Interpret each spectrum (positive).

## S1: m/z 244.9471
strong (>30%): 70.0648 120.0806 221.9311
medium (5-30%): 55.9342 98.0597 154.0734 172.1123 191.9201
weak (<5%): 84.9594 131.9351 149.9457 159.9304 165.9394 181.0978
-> Likely inorganic or metal-containing ion. A better scan would help confirm this. (p = 0.78). Retention time: 42 s.

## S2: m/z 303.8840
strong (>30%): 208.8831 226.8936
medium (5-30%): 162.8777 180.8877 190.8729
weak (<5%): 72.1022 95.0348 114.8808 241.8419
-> Likely inorganic or metal-containing ion. (p = 0.80). Retention time: 33 s.

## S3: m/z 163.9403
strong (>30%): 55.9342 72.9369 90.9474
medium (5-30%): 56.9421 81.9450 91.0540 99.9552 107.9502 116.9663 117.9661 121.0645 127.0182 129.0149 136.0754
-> Likely inorganic or metal-containing ion. (p = 0.80). Retention time: 34 s.

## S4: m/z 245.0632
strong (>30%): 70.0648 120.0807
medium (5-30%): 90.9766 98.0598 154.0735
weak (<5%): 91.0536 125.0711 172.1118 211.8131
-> Fragments with one fitting formula: 98.0598 C5H8NO+, 70.0648 C4H8N+. Possible markers: 70.0648 (proline immonium). Formula: undetermined. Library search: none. Retention time: 45 s.

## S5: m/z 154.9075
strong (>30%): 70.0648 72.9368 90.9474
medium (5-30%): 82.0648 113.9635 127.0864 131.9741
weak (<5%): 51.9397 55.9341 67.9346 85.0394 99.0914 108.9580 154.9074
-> Likely inorganic or metal-containing ion. (p = 0.80). Retention time: 42 s.

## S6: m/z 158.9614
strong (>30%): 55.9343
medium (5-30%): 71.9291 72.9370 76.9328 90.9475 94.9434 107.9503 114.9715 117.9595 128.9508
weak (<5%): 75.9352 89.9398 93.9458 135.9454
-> Likely inorganic or metal-containing ion. (p = 0.80). Retention time: 40 s.

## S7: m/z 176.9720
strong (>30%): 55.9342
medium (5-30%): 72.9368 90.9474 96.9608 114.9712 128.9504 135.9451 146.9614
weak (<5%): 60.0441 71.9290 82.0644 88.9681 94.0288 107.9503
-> Likely inorganic or metal-containing ion. (p = 0.80). Retention time: 35 s.

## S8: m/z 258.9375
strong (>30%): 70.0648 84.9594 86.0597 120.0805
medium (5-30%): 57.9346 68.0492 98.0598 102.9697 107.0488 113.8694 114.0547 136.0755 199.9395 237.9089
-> Formula: undetermined. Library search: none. Retention time: 41 s.

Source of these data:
Acquired on: Orbitrap ID-X
Preparation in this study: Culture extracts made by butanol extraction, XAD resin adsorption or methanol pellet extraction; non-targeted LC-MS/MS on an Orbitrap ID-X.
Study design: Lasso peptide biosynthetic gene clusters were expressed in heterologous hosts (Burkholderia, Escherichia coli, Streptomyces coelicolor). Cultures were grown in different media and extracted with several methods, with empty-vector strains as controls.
Run details: method: Orbitrap ID-X LC-MS/MS; run type: standard
Study: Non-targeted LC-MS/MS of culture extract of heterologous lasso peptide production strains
Tags: Lasso Peptides, Heterologous Production, Natural Products
